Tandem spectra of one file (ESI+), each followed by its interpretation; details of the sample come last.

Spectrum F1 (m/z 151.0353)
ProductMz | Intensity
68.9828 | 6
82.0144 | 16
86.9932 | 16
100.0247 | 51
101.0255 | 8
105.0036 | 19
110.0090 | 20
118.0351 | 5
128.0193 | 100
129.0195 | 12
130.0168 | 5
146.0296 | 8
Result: Reads as magnesium adduct ion (MgC5H7N2O2+). Estimated probability 0.79. Elutes at 2.9 min.

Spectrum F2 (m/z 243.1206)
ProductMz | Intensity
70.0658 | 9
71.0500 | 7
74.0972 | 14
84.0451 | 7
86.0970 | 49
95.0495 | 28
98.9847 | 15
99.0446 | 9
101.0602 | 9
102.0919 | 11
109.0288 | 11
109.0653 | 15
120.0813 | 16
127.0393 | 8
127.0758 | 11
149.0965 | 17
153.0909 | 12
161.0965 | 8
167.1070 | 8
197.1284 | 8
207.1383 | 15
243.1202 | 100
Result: By mass alone: 120.0813 C8H10N+, 102.0919 C5H12NO+, 101.0602 C5H9O2+, 86.0970 C5H12N+. Possible markers: 120.0813 (phenylalanine immonium), 86.0970 (leucine or isoleucine immonium). Elutes at 2.2 min.

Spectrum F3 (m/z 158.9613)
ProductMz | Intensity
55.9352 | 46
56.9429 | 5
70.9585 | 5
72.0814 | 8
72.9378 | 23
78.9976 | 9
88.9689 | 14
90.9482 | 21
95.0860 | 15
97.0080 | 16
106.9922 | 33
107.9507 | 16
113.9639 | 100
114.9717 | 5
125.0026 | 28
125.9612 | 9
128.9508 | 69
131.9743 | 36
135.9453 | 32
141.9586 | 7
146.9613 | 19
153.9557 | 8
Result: Likely inorganic or metal-containing ion. Estimated probability 0.80. Elutes at 2.4 min.

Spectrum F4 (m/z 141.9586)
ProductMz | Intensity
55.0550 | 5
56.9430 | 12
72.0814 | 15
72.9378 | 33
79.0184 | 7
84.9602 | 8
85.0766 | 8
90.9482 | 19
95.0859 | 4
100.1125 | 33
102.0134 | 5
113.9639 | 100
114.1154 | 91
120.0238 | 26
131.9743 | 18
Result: Likely inorganic or metal-containing ion. Estimated probability 0.80. Elutes at 2.7 min.

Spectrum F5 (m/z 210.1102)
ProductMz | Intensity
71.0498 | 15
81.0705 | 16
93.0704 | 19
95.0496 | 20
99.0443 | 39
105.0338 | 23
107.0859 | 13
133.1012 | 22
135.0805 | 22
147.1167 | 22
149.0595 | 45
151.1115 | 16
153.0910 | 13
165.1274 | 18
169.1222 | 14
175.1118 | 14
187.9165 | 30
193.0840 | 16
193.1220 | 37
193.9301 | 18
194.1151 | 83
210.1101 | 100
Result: Ion formula C9H17NNaO3+; adduct and structure open. This ion alone may not settle the call. Elutes at 2.3 min.

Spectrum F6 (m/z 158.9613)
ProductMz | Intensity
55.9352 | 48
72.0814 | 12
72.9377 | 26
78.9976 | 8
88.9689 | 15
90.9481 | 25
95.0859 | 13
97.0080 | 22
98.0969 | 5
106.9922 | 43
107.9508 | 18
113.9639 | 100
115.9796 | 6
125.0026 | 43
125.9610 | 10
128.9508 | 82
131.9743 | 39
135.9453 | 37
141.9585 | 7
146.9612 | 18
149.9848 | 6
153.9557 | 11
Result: Likely inorganic or metal-containing ion. Estimated probability 0.80. Elutes at 2.6 min.

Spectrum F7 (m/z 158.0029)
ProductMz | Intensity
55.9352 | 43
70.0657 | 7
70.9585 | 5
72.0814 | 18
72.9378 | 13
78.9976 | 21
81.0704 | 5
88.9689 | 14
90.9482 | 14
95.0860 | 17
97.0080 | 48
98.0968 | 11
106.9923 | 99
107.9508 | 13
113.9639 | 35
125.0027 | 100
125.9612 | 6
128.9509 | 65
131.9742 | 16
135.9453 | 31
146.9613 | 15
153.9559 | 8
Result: Reads as iron adduct ion (FeC5H10O2+). A better scan would help confirm this. Estimated probability 0.95. Elutes at 3.1 min.

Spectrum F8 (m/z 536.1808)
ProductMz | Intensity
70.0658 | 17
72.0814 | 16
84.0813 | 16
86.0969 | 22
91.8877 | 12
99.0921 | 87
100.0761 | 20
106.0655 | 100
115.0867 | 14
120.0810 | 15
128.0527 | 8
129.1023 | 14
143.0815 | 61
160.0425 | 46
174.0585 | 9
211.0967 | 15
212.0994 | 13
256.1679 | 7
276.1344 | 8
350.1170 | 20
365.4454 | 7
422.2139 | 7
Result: Tentatively CCN(CCNC(=O)NC(C(=O)NC1C(=O)N2C1SC(C)(C)C2C(=O)O)c1ccccc1)C(=O)C(=O)O or a related isomer (C23H29N5O8S, [M+H]+). Estimated probability 0.50. Elutes at 2.9 min.
Structure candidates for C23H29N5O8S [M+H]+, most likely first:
- 50% CCN(CCNC(=O)NC(C(=O)NC1C(=O)N2C1SC(C)(C)C2C(=O)O)c1ccccc1)C(=O)C(=O)O
- 19% CCN1CCN(C(=O)NC(C(=O)NC(C(=O)O)C2NC(C(=O)O)C(C)(C)S2)c2ccccc2)C(=O)C1=O
- 31% not listed
Assigned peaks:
- m/z 350.1170 C16H20N3O4S+
- m/z 276.1344 C14H18N3O3+
- m/z 211.0967 C11H15O4+
- m/z 174.0585 C7H12NO2S+
- m/z 160.0425 C6H10NO2S+
- m/z 143.0815 C6H11N2O2+
- m/z 129.1023 C6H13N2O+
- m/z 128.0527 C6H10NS+
- m/z 120.0810 C8H10N+
- m/z 115.0867 C5H11N2O+
- m/z 106.0655 C7H8N+
- m/z 100.0761 C5H10NO+
- m/z 99.0921 C5H11N2+
- m/z 86.0969 C5H12N+
- m/z 84.0813 C5H10N+
- m/z 72.0814 C4H10N+
- m/z 70.0658 C4H8N+

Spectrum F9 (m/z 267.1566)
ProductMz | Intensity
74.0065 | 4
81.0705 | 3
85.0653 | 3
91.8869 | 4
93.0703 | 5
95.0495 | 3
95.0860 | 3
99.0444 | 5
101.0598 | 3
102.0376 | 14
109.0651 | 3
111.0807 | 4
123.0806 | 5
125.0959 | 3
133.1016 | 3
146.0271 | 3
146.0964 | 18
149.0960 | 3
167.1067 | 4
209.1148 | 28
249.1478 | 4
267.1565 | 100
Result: Tentative composition C13H24NaO4+. This spectrum alone may not be enough to confirm it. Estimated probability 0.66. Elutes at 2.9 min.
Assigned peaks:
- m/z 267.1565 C13H24NaO4+ precursor
- m/z 209.1148 C10H18NaO3+
- m/z 167.1067 C10H15O2+
- m/z 149.0960 C10H13O+
- m/z 133.1016 C10H13+
- m/z 125.0959 C8H13O+
- m/z 123.0806 C8H11O+
- m/z 111.0807 C7H11O+
- m/z 109.0651 C7H9O+
- m/z 101.0598 C5H9O2+
- m/z 99.0444 C5H7O2+
- m/z 95.0860 C7H11+
- m/z 95.0495 C6H7O+
- m/z 93.0703 C7H9+
- m/z 85.0653 C5H9O+
- m/z 81.0705 C6H9+

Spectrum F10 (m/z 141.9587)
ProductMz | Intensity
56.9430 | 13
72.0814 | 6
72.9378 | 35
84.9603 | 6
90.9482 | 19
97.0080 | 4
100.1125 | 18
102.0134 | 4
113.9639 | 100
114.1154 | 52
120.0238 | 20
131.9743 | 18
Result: Likely inorganic or metal-containing ion. Estimated probability 0.80. Elutes at 2.3 min.

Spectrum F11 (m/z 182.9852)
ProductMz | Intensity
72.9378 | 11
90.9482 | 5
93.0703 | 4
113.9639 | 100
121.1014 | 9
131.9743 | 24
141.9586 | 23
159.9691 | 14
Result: Likely inorganic or metal-containing ion. Estimated probability 0.80. Elutes at 2.8 min.

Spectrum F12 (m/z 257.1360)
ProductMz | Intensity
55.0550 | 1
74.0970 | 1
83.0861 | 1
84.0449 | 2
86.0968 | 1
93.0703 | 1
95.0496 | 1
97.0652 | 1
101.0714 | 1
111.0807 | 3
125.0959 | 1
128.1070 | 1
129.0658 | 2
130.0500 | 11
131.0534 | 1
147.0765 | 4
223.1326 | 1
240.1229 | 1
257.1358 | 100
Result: Ion formula C11H22NaO5+; adduct and structure open. This ion alone may not settle the call. Elutes at 2.6 min.

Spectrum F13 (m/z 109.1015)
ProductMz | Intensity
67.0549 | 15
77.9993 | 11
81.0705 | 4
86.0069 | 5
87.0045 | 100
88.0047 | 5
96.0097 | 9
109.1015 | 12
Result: Ion formula C8H13+; adduct and structure open. A better scan would help confirm this. Much of the strong signal is not assigned to this ion. Elutes at 2.7 min.

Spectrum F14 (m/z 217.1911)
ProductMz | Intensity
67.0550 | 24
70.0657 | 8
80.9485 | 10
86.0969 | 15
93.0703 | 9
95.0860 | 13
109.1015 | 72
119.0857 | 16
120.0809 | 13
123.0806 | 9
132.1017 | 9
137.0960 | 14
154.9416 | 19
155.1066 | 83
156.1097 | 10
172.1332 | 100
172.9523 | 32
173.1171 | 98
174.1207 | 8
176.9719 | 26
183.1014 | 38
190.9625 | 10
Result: Tentative composition C11H25N2O2+. This ion alone may not settle the call. Much of the strong signal is not assigned to this ion. Elutes at 2.4 min.

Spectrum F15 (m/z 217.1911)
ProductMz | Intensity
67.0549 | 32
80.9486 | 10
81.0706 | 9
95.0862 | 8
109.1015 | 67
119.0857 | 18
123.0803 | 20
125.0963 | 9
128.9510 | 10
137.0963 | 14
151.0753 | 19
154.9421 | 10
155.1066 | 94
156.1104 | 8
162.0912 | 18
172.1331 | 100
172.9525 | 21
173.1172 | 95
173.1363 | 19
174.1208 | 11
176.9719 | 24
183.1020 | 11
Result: Tentative composition C11H25N2O2+. This ion alone may not settle the call. Much of the strong signal is not assigned to this ion. Elutes at 2.6 min.

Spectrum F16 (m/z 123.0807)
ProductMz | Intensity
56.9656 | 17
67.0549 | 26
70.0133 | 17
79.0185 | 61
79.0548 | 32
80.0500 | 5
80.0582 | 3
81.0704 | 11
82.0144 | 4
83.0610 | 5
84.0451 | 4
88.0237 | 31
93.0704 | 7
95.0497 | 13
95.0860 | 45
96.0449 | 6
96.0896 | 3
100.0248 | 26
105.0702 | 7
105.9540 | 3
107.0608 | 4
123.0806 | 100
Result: Ion C8H11O+, likely [M+H]+ of C8H10O; structure open. Estimated probability 0.86. Elutes at 2.3 min.
Assigned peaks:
- m/z 123.0806 C8H11O+ precursor
- m/z 105.0702 C8H9+
- m/z 95.0860 C7H11+
- m/z 95.0497 C6H7O+
- m/z 93.0704 C7H9+
- m/z 81.0704 C6H9+
- m/z 79.0548 C6H7+
- m/z 79.0185 C5H3O+
- m/z 67.0549 C5H7+

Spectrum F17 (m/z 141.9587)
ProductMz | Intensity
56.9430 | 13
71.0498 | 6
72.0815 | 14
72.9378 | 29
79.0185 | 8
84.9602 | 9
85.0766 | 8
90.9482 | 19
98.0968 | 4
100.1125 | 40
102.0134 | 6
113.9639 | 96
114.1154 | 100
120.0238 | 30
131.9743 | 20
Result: Likely inorganic or metal-containing ion. Estimated probability 0.80. Elutes at 2.8 min.

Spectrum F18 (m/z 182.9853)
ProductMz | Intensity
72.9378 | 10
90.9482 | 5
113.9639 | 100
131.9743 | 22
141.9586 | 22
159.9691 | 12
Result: Likely inorganic or metal-containing ion. Estimated probability 0.80. Elutes at 2.4 min.

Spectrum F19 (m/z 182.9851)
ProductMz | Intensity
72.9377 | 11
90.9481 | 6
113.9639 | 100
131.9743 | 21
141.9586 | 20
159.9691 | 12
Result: Likely inorganic or metal-containing ion. Estimated probability 0.80. Elutes at 2.6 min.

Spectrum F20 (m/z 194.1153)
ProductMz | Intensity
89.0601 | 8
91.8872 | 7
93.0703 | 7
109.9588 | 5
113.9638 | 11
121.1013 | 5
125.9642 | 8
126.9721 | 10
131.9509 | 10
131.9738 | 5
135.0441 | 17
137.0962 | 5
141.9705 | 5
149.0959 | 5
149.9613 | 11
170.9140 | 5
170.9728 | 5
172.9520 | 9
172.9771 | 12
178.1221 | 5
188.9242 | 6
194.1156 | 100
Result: Likely inorganic or metal-containing ion. A better scan would help confirm this. Estimated probability 0.78. Elutes at 2.7 min.

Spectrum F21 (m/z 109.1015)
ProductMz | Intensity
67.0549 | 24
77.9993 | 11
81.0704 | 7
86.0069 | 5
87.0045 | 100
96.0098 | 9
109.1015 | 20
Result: Ion formula C8H13+; adduct and structure open. A better scan would help confirm this. Much of the strong signal is not assigned to this ion. Elutes at 2.9 min.

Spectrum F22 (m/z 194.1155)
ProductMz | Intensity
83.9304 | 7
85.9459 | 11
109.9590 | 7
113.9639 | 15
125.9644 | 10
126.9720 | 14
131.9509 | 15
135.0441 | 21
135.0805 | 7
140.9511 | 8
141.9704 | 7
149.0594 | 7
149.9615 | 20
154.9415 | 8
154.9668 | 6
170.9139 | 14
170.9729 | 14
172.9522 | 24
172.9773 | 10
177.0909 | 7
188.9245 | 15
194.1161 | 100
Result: Likely inorganic or metal-containing ion. A better scan would help confirm this. Estimated probability 0.78. Elutes at 2.3 min.

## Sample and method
Species: Homo sapiens
MS platform: Q Exactive
Study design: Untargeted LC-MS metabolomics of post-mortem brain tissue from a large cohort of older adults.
This injection: material: brain tissue
Title: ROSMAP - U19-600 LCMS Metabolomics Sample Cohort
